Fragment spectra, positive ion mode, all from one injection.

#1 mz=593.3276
593.3294 [100](C30H50NaO10+ (precursor))  431.2793 [46](C26H39O5+)  204.0867 [23]  185.0423 [22](C6H10NaO5+)  138.0548 [12]  114.0659 [10]  344.1703 [8]  381.3163 [7](C27H41O+)  126.0545 [6]  83.0856 [6](C6H11+)  85.0288 [5](C4H5O2+)  88.1137 [5]  159.1169 [5](C12H15+)  145.8519 [5]  70.0834 [5]
What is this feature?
Ion C30H50NaO10+, likely [M+Na]+ of C30H50O10; structure open. Class: Steroids and steroid derivatives. A better scan would help confirm this. tR 4.4 min.
Structure candidates for C30H50O10 [M+Na]+, most likely first: beta-galactosyl-cholate, CC(CCC(=O)OC1OC(CO)C(O)C(O)C1O)C1CCC2C3C(O)CC4CC(O)CCC4(C)C3CC(O)C12C: 0.14 | not listed: 0.86

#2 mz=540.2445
283.1687 [100](C19H23O2+)  141.0181 [66](C6H5O4+)  301.1788 [61](C19H25O3+)  347.1852 [38](C20H27O5+)  159.0287 [27](C6H7O5+)  329.1740 [21](C20H25O4+)  459.2012 [17](C25H31O8+)  85.0285 [13](C4H5O2+)  241.1228 [11](C16H17O2+)  231.1025 [10](C14H15O3+)  243.1375 [9](C16H19O2+)  113.0230 [9](C5H5O3+)  284.1722 [8]  191.1065 [7](C12H15O2+)  131.0337 [7](C5H7O4+)  177.0398 [6](C6H9O6+)  273.1836 [6](C18H25O2+)  231.1404 [6]  265.1578 [6](C19H21O+)  302.1821 [6]  125.1322 [6](C9H17+)  317.0502 [5](C12H13O10+)  273.1108 [3]  109.1011 [3]  285.1848 [3]  133.0646 [3]
What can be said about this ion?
Tentative composition C26H38NO11+. A better scan would help confirm this. tR 4.1 min.

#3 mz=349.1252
81.0699 [100](C6H9+)  95.0855 [83](C7H11+)  147.1169 [79](C11H15+)  165.0909 [79](C10H13O2+)  199.0212 [53](C6H8NaO6+)  137.1325 [47](C10H17+)  229.1428 [45](C12H21O4+)  105.0700 [38](C8H9+)  119.0854 [34](C9H11+)  189.1274 [34](C13H17O+)  331.1906 [32]  159.1161 [31](C12H15+)  185.1325 [29](C14H17+)  109.1012 [27](C8H13+)  121.1012 [26](C9H13+)  133.1009 [26](C10H13+)  69.0700 [26](C5H9+)  93.0696 [24](C7H9+)  131.0853 [24](C10H11+)  121.0648 [23](C8H9O+)  165.1274 [16](C11H17O+)  203.1429 [16](C14H19O+)  161.1328 [16](C12H17+)  295.1534 [16]  83.0854 [15](C6H11+)  130.0498 [15]  109.0649 [15](C7H9O+)  123.1169 [15](C9H15+)  173.9715 [14]  135.1167 [14](C10H15+)  107.0854 [13](C8H11+)  171.1168 [12](C13H15+)  277.1443 [12]  95.0490 [12](C6H7O+)  149.1325 [12](C11H17+)  259.1338 [12]
What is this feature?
Tentative composition C16H22NaO7+. This ion alone may not settle the call. tR 3.9 min.

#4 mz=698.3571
522.3250 [100](C29H48NO5S+)  504.3137 [47](C29H46NO4S+)  523.3278 [17]  231.1417 [12](C12H23O2S+)  505.3180 [9]  486.3026 [8](C29H44NO3S+)  153.1273 [4]  680.3447 [3]
What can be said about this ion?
Tentative composition C35H56NO11S+. tR 4.1 min.

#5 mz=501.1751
325.1431 [100](C20H21O4+)  161.0597 [20](C10H9O2+)  279.1374 [16](C19H19O2+)  217.0860 [11](C13H13O3+)  326.1454 [8]  191.0704 [5](C11H11O3+)  85.0286 [4]
Annotation?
Ion C26H29O10+, likely [M+H]+ of C26H28O10; structure open. tR 4.7 min.

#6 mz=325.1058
85.0284 [100](C4H5O2+)  261.0546 [58](C17H9O3+)  307.0963 [57](C19H15O4+)  325.1059 [55](C19H17O5+ (precursor))  293.0786 [51]  289.1794 [46]  95.0854 [43](C7H11+)  121.1013 [43]  145.1009 [37](C11H13+)  197.0809 [36]  283.0883 [36]  135.0806 [35](C9H11O+)  271.1675 [34]  119.0854 [32](C9H11+)  93.0697 [32](C7H9+)  81.0699 [31](C6H9+)  257.1052 [30]  271.1321 [29]  107.0855 [29](C8H11+)  105.0698 [28](C8H9+)  225.1269 [28](C16H17O+)  149.0961 [27]  239.0960 [25]  67.0545 [24](C5H7+)  109.1011 [23]  233.0595 [23](C16H9O2+)  135.1165 [22]  301.0967 [22]  121.0645 [22](C8H9O+)  147.1169 [21]  159.1170 [21]  289.1441 [21]  292.0719 [21](C18H12O4+•)  137.0959 [21]  131.0858 [20](C10H11+)  183.1165 [20]
Identity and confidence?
Tentative composition C19H17O5+. tR 3.9 min.

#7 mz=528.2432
61.0400 [100]  317.1743 [79](C19H25O4+)  255.2105 [58](C19H27+)  273.2208 [28](C19H29O+)  256.2137 [21]  274.2241 [10]  291.2313 [8](C19H31O2+)  179.0699 [8](C10H11O3+)  141.0181 [8](C6H5O4+)  318.1776 [7]  215.1793 [7](C16H23+)  199.1480 [5](C15H19+)  135.1165 [5](C10H15+)  145.1013 [5](C11H13+)  335.1850 [5](C19H27O5+)  147.1167 [4](C11H15+)  173.1327 [4]  219.1015 [4]  161.1325 [4]  159.1165 [4]  292.2343 [3]  81.0701 [3]  447.3473 [3]
What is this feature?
Ion C25H38NO11+, likely [M+NH4]+ of C25H34O11; structure open. tR 4.5 min.

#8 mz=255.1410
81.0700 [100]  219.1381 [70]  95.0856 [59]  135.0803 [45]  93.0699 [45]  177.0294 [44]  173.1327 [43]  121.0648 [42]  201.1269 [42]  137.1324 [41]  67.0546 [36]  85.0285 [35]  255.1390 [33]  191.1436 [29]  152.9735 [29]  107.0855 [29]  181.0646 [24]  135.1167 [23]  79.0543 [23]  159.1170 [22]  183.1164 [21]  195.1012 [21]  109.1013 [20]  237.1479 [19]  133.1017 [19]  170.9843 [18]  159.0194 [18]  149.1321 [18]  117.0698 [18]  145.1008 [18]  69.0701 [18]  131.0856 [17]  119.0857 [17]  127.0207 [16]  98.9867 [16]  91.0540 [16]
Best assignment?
Formula candidates: C14H23O2S+ (score 0.64, explains 86%). Under C14H23O2S+: fragment formulas: 219.1381 C14H19O2+, 201.1269 C14H17O+, 191.1436 C13H19O+, 183.1164 C14H15+, 173.1327 C13H17+, 159.1170 C12H15+, 149.1321 C11H17+, 145.1008 C11H13+, 137.1324 C10H17+, 135.1167 C10H15+, 135.0803 C9H11O+, 133.1017 C10H13+, 131.0856 C10H11+, 127.0207 C6H7OS+, 121.0648 C8H9O+, 119.0857 C9H11+, 117.0698 C9H9+, 109.1013 C8H13+, 107.0855 C8H11+, 95.0856 C7H11+, 93.0699 C7H9+, 91.0540 C7H7+, 85.0285 C4H5O2+, 81.0700 C6H9+, 79.0543 C6H7+, 69.0701 C5H9+, 67.0546 C5H7+. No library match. tR 4.1 min.

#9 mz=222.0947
222.0947 [100](C12H16NOS+ (precursor))  179.0399 [26](C9H9NOS+•)  180.0480 [16](C9H10NOS+)  161.1324 [14]  181.0720 [12]  119.0855 [12](C9H11+)  93.0699 [10](C7H9+)  105.0699 [8](C8H9+)  147.0675 [8](C9H9NO+•)  81.0700 [8](C6H9+)  189.1146 [7](C12H15NO+•)  147.0803 [7](C10H11O+)  105.0335 [7](C7H5O+)  95.0857 [6](C7H11+)  107.0853 [6](C8H11+)  121.1011 [6](C9H13+)  133.1013 [5](C10H13+)  175.1489 [5]  163.1483 [5]  91.0542 [5](C7H7+)  109.1013 [5](C8H13+)  135.0076 [5]  203.1428 [4]  174.0913 [4](C11H12NO+)  138.0547 [4]  79.0543 [4](C6H7+)  185.1326 [4]  162.1358 [4]  147.1166 [3](C11H15+)  159.1166 [3](C12H15+)  207.0706 [3](C11H13NOS+•)  146.0602 [3](C9H8NO+)  132.9695 [3]  203.1790 [3]  121.0646 [3](C8H9O+)  67.0544 [3](C5H7+)
What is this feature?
Tentative composition C12H16NOS+. The call may need more than this one scan. tR 4.2 min.

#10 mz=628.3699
412.2839 [100]  337.2511 [50](C24H33O+)  430.2953 [32](C26H40NO4+)  180.1018 [31](C10H14NO2+)  114.0662 [30]  319.2425 [29](C24H31+)  397.3101 [20](C27H41O2+)  415.3208 [19](C27H43O3+)  253.1947 [17](C19H25+)  448.3050 [17](C26H42NO5+)  209.1327 [16](C16H17+)  213.1636 [16](C16H21+)  76.0396 [15](C2H6NO2+)  145.1009 [9](C11H13+)  227.1436 [9](C16H19O+)  81.0701 [9](C6H9+)  355.2624 [8](C24H35O2+)  107.0856 [8](C8H11+)  171.1167 [8](C13H15+)  227.1793 [8](C17H23+)  158.0811 [7](C7H12NO3+)  211.1488 [7](C16H19+)  199.1486 [7](C15H19+)  109.1013 [7](C8H13+)  173.1321 [7](C13H17+)  201.1643 [7](C15H21+)  119.0854 [7](C9H11+)  95.0854 [6](C7H11+)  149.1324 [6](C11H17+)  381.3151 [6](C27H41O+)  309.2575 [6](C23H33+)  223.1471 [6](C17H19+)  121.1013 [6](C9H13+)  159.1165 [6](C12H15+)  310.2619 [5]  125.0960 [5](C8H13O+)
What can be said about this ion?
Ion C32H54NO11+, likely [M+H]+ of C32H53NO11; structure open. Class: Steroids and steroid derivatives. tR 4.2 min.
Structure candidates for C32H53NO11 [M+H]+, most likely first: CC(CCC(=O)NCC(=O)O)C1CCC2C3C(O)CC4CC(OC5OC(CO)C(O)C(O)C5O)CCC4(C)C3CC(O)C12C (in silico): 0.08 | CC(CCC(=O)NCC(=O)O)C1CCC2C3C(O)CC4CC(O)CCC4(C)C3CC(OC3OC(CO)C(O)C(O)C3O)C12C (in silico): 0.03 | not listed: 0.89

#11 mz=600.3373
353.2475 [100]  371.2580 [46](C24H35O3+)  389.2691 [42](C24H37O4+)  335.2357 [41]  271.1689 [22](C18H23O2+)  317.2264 [22](C24H29+)  253.1583 [16](C18H21O+)  245.1536 [12](C16H21O2+)  287.2003 [10](C19H27O2+)  84.0809 [9]  354.2508 [8]  165.0909 [8](C10H13O2+)  235.1480 [8](C18H19+)  209.1327 [5](C16H17+)  241.1943 [4]  297.1843 [4]  372.2629 [4]  95.0853 [4]  114.0665 [3]  390.2742 [3]
Best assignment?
Ion C30H50NO11+, likely [M+NH4]+ of C30H46O11; structure open. Class: Steroids and steroid derivatives. tR 4.2 min.

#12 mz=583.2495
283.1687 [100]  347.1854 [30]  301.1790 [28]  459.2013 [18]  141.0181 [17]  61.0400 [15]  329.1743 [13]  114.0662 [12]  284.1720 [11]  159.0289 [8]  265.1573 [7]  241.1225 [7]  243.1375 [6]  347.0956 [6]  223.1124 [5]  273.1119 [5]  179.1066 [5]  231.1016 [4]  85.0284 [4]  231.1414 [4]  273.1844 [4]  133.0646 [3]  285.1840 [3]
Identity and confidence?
Fragments with one fitting formula: 159.0289 C6H7O5+, 114.0662 C4H8N3O+. No confident formula. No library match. tR 4.1 min.

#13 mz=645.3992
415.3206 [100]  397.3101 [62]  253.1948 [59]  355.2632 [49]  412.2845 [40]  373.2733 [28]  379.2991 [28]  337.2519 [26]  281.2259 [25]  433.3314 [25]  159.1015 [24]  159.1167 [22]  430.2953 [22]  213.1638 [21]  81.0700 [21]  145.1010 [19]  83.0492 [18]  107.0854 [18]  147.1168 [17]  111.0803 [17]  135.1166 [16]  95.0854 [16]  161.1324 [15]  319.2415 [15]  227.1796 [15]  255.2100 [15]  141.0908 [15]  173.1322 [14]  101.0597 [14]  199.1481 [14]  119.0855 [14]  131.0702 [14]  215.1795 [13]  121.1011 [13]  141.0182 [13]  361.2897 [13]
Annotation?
Fragments with one fitting formula: 173.1322 C13H17+, 161.1324 C12H17+, 159.1167 C12H15+, 159.1015 C8H15O3+, 147.1168 C11H15+, 145.1010 C11H13+, 141.0908 C8H13O2+, 141.0182 C6H5O4+, 135.1166 C10H15+, 131.0702 C6H11O3+, 121.1011 C9H13+, 119.0855 C9H11+, 111.0803 C7H11O+, 107.0854 C8H11+, 101.0597 C5H9O2+, 95.0854 C7H11+, 83.0492 C5H7O+, 81.0700 C6H9+. No confident formula. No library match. tR 4.2 min.

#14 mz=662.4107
415.3207 [100]  397.3098 [56]  433.3322 [55](C27H45O4+)  253.1951 [23](C19H25+)  379.2989 [19]  159.1012 [18](C8H15O3+)  339.2682 [16](C24H35O+)  321.2569 [13](C24H33+)  141.0178 [12](C6H5O4+)  141.0907 [12](C8H13O2+)  95.0853 [12](C7H11+)  107.0855 [11](C8H11+)  145.1006 [10](C11H13+)  159.1163 [9](C12H15+)  133.1013 [6](C10H13+)  143.1065 [6](C8H15O2+)  416.3263 [5]  135.1169 [5](C10H15+)  213.1636 [5](C16H21+)  81.0700 [5](C6H9+)  199.1476 [5](C15H19+)  227.1794 [5](C17H23+)  281.2253 [5](C21H29+)  93.0698 [4](C7H9+)  85.0649 [4](C5H9O+)  398.3147 [4]  175.1482 [4](C13H19+)  211.1488 [4]  215.1803 [4]  255.2109 [4]  187.1478 [3]  109.1010 [3]  634.1807 [3]  121.1008 [3]  171.1168 [3]  283.2417 [3]
Best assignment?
Ion C33H60NO12+, likely [M+NH4]+ of C33H56O12; structure open. Class: Steroids and steroid derivatives. tR 4.2 min.

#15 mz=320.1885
181.1587 [100](C12H21O+)  163.1482 [93](C12H19+)  81.0700 [84](C6H9+)  107.0856 [73](C8H11+)  95.0855 [70](C7H11+)  121.1011 [65](C9H13+)  83.0856 [64](C6H11+)  97.1012 [52](C7H13+)  69.0702 [43](C5H9+)  109.1010 [41](C8H13+)  93.0698 [41](C7H9+)  171.1194 [41](C10H19S+)  303.1635 [35](C15H27O4S+)  135.1167 [34](C10H15+)  123.1164 [31](C9H15+)  125.0960 [27](C8H13O+)  97.0647 [27](C6H9O+)  279.1561 [25]  55.0547 [24](C4H7+)  159.1166 [23](C12H15+)  199.1698 [23](C12H23O2+)  320.1882 [22](C15H30NO4S+ (precursor))  137.0962 [22](C9H13O+)  133.1014 [22](C10H13+)  119.0853 [21](C9H11+)  79.0543 [21](C6H7+)  105.0698 [21](C8H9+)  149.1323 [20](C11H17+)  67.0544 [19](C5H7+)  165.0910 [19](C10H13O2+)  303.2303 [18]  57.0703 [11](C4H9+)  135.0804 [11](C9H11O+)  131.0855 [11](C10H11+)  125.0600 [10](C7H9O2+)  85.0284 [10](C4H5O2+)
Identity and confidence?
Tentative composition C15H30NO4S+. A better scan would help confirm this. tR 4.6 min.

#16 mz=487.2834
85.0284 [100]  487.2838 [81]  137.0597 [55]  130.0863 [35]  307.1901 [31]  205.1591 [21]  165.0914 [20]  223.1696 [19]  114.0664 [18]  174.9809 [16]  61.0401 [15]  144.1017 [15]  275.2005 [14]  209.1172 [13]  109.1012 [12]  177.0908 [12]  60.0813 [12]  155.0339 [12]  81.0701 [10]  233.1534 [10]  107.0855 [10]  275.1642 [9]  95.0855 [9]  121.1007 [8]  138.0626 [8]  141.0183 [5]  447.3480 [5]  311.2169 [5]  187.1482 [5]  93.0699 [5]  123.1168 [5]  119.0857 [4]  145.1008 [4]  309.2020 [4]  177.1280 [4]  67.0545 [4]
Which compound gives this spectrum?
Formula candidates: C24H43N2O6S+ (score 0.67, explains 95%). Under C24H43N2O6S+: assigned ions: 311.2169 C13H31N2O6+, 309.2020 C13H29N2O6+, 307.1901 C18H27O4+, 275.2005 C18H27O2+, 275.1642 C17H23O3+, 233.1534 C15H21O2+, 223.1696 C14H23O2+, 209.1172 C12H17O3+, 205.1591 C14H21O+, 187.1482 C14H19+, 177.1280 C12H17O+, 177.0908 C11H13O2+, 174.9809 C4H3N2O4S+, 165.0914 C10H13O2+, 155.0339 C7H7O4+, 145.1008 C11H13+, 144.1017 C7H14NO2+, 141.0183 C6H5O4+, 137.0597 C8H9O2+, 130.0863 C6H12NO2+, 123.1168 C9H15+, 121.1007 C9H13+, 119.0857 C9H11+, 109.1012 C8H13+, 107.0855 C8H11+, 95.0855 C7H11+, 93.0699 C7H9+, 85.0284 C4H5O2+, 81.0701 C6H9+, 67.0545 C5H7+, 60.0813 C3H10N+. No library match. tR 4.2 min.

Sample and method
Sample origin: Homo sapiens
Mass spectrometer: Q Exactive
Study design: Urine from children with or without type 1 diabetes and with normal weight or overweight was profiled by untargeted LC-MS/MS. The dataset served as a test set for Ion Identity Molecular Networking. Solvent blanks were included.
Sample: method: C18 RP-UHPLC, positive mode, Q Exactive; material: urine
Data set: IIN - Seed Urine Data
